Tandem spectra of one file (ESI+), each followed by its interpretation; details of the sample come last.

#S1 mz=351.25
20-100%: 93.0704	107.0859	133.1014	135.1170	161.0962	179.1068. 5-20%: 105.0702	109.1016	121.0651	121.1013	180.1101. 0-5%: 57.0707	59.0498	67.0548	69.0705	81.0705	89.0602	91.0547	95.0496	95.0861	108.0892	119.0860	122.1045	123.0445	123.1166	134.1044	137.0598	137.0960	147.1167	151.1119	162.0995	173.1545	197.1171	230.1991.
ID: By mass alone: 121.0651 C8H9O+, 109.1016 C8H13+, 107.0859 C8H11+, 105.0702 C8H9+, 93.0704 C7H9+. Elutes at 7.1 min.

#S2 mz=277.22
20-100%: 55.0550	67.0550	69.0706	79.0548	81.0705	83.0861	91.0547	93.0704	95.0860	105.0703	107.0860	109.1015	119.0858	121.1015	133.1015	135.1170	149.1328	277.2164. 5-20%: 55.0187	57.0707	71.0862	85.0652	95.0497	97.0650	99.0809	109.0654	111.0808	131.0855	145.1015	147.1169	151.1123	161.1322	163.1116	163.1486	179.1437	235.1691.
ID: By mass alone: 71.0862 C5H11+, 69.0706 C5H9+, 67.0550 C5H7+, 57.0707 C4H9+, 55.0550 C4H7+. Elutes at 7.1 min.

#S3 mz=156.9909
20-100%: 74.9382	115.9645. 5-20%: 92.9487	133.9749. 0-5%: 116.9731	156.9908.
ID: Likely inorganic or metal-containing ion. Elutes at 7.1 min.

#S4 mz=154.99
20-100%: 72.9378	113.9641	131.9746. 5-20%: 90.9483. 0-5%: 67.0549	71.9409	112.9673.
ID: Likely inorganic or metal-containing ion. Elutes at 7.1 min.

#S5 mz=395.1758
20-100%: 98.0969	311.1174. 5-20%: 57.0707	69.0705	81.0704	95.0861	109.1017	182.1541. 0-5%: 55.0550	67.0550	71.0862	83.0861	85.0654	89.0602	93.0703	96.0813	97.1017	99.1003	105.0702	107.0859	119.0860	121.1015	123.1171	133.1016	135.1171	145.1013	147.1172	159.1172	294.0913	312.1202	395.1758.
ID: By mass alone: 109.1017 C8H13+, 98.0969 C6H12N+, 95.0861 C7H11+, 81.0704 C6H9+, 69.0705 C5H9+, 57.0707 C4H9+. Elutes at 7.1 min.

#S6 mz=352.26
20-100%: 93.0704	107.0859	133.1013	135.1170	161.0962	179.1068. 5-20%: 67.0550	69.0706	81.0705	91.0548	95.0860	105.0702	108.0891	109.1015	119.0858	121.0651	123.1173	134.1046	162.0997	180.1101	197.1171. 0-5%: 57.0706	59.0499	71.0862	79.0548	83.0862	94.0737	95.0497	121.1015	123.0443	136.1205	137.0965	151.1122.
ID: By mass alone: 121.0651 C8H9O+, 119.0858 C9H11+, 109.1015 C8H13+, 107.0859 C8H11+, 105.0702 C8H9+, 95.0860 C7H11+, 93.0704 C7H9+, 91.0548 C7H7+, 81.0705 C6H9+, 69.0706 C5H9+, 67.0550 C5H7+. Elutes at 7.1 min.

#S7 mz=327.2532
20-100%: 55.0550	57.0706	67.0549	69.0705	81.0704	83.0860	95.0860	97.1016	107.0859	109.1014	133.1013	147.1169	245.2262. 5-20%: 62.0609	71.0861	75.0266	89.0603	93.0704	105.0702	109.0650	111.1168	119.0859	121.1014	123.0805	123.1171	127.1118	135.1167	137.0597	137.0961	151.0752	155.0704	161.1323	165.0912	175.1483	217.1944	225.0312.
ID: By mass alone: 119.0859 C9H11+, 111.1168 C8H15+, 109.1014 C8H13+, 109.0650 C7H9O+, 107.0859 C8H11+, 105.0702 C8H9+, 97.1016 C7H13+, 95.0860 C7H11+, 93.0704 C7H9+, 89.0603 C4H9O2+, 83.0860 C6H11+, 81.0704 C6H9+, 71.0861 C5H11+, 69.0705 C5H9+, 67.0549 C5H7+, 62.0609 C2H8NO+, 57.0706 C4H9+, 55.0550 C4H7+. Often a marker: 89.0603 (polyethylene glycol unit); isomers are possible. Elutes at 7.1 min.

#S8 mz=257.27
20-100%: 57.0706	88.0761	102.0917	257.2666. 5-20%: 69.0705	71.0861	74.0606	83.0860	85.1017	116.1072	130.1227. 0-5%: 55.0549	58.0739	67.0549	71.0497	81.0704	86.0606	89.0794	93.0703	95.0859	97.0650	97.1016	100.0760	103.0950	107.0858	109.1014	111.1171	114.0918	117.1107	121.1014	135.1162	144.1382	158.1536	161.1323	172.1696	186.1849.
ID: By mass alone: 57.0706 C4H9+. Elutes at 7.1 min.

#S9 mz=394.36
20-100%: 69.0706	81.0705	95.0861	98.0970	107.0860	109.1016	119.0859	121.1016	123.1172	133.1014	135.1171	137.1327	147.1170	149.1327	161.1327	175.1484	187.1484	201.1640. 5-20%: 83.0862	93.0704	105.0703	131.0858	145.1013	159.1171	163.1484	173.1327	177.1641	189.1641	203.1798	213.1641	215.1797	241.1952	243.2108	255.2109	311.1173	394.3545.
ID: By mass alone: 173.1327 C13H17+, 163.1484 C12H19+, 161.1327 C12H17+, 159.1171 C12H15+, 149.1327 C11H17+, 145.1013 C11H13+, 137.1327 C10H17+, 131.0858 C10H11+, 119.0859 C9H11+, 109.1016 C8H13+, 107.0860 C8H11+, 105.0703 C8H9+, 98.0970 C6H12N+, 95.0861 C7H11+, 93.0704 C7H9+, 83.0862 C6H11+, 81.0705 C6H9+, 69.0706 C5H9+. Elutes at 7.1 min.

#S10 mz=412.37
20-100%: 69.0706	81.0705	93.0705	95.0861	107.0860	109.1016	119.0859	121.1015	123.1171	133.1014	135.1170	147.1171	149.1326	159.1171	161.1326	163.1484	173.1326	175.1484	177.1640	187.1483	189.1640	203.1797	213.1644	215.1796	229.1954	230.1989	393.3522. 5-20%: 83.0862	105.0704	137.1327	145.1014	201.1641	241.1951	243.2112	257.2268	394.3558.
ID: By mass alone: 173.1326 C13H17+, 163.1484 C12H19+, 161.1326 C12H17+, 159.1171 C12H15+, 149.1326 C11H17+, 145.1014 C11H13+, 137.1327 C10H17+, 119.0859 C9H11+, 109.1016 C8H13+, 107.0860 C8H11+, 105.0704 C8H9+, 95.0861 C7H11+, 93.0705 C7H9+, 83.0862 C6H11+, 81.0705 C6H9+, 69.0706 C5H9+. Elutes at 7.1 min.

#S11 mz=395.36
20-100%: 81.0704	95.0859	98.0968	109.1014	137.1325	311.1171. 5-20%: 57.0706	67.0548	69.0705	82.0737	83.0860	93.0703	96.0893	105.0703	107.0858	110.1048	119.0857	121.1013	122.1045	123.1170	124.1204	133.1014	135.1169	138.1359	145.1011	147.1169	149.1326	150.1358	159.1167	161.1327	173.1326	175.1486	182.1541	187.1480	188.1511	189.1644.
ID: By mass alone: 173.1326 C13H17+, 161.1327 C12H17+, 159.1167 C12H15+, 149.1326 C11H17+, 145.1011 C11H13+, 137.1325 C10H17+, 119.0857 C9H11+, 109.1014 C8H13+, 107.0858 C8H11+, 105.0703 C8H9+, 98.0968 C6H12N+, 95.0859 C7H11+, 93.0703 C7H9+, 83.0860 C6H11+, 81.0704 C6H9+, 69.0705 C5H9+, 67.0548 C5H7+, 57.0706 C4H9+. Elutes at 7.1 min.

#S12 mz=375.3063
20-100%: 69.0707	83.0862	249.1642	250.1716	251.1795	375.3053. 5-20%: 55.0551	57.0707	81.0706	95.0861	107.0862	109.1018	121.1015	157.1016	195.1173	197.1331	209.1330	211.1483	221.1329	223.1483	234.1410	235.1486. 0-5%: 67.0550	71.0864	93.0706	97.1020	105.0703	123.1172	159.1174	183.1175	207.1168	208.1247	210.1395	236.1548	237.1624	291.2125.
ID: By mass alone: 157.1016 C12H13+, 109.1018 C8H13+, 107.0862 C8H11+, 95.0861 C7H11+, 83.0862 C6H11+, 81.0706 C6H9+, 69.0707 C5H9+, 57.0707 C4H9+, 55.0551 C4H7+. Elutes at 7.2 min.

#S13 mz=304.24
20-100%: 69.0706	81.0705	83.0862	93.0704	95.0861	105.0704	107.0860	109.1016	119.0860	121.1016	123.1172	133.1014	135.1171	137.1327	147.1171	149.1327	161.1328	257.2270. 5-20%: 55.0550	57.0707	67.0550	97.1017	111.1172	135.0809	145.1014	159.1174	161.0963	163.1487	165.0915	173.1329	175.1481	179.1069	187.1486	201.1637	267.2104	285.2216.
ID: By mass alone: 173.1329 C13H17+, 163.1487 C12H19+, 161.1328 C12H17+, 159.1174 C12H15+, 149.1327 C11H17+, 145.1014 C11H13+, 137.1327 C10H17+, 135.0809 C9H11O+, 119.0860 C9H11+, 111.1172 C8H15+, 109.1016 C8H13+, 107.0860 C8H11+, 105.0704 C8H9+, 97.1017 C7H13+, 95.0861 C7H11+, 93.0704 C7H9+, 83.0862 C6H11+, 81.0705 C6H9+, 69.0706 C5H9+, 67.0550 C5H7+, 57.0707 C4H9+, 55.0550 C4H7+. Elutes at 7.2 min.

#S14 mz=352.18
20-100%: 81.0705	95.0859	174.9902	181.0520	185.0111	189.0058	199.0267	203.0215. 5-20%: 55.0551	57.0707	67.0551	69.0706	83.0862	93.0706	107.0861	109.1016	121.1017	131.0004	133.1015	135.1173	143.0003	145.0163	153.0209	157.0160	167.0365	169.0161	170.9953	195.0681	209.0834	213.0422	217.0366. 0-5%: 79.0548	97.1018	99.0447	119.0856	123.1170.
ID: Likely metal adduct ion. Elutes at 7.2 min.

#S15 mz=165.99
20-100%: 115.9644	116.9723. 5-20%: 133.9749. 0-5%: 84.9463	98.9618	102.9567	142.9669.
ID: Likely inorganic or metal-containing ion. Elutes at 7.2 min.

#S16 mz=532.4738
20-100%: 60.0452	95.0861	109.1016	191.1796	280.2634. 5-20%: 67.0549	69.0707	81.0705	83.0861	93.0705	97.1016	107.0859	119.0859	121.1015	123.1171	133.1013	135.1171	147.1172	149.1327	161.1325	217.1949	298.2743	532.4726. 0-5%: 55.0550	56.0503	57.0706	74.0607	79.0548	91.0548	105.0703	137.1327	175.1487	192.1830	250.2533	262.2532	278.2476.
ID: By mass alone: 161.1325 C12H17+, 149.1327 C11H17+, 119.0859 C9H11+, 109.1016 C8H13+, 107.0859 C8H11+, 97.1016 C7H13+, 95.0861 C7H11+, 93.0705 C7H9+, 83.0861 C6H11+, 81.0705 C6H9+, 69.0707 C5H9+, 67.0549 C5H7+, 60.0452 C2H6NO+. Elutes at 7.2 min.

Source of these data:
Species: Euphorbiaceae
Instrument: Q-Exactive Plus
Preparation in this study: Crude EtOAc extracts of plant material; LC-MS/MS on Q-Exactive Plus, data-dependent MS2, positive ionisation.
Extract: ethyl acetate
Material: plant crude extract
Setting: New Caledonia
Method: Q-Exactive Plus, ddMS2, positive mode
Title: New Caledonian Euphorbiaceae part2
Repository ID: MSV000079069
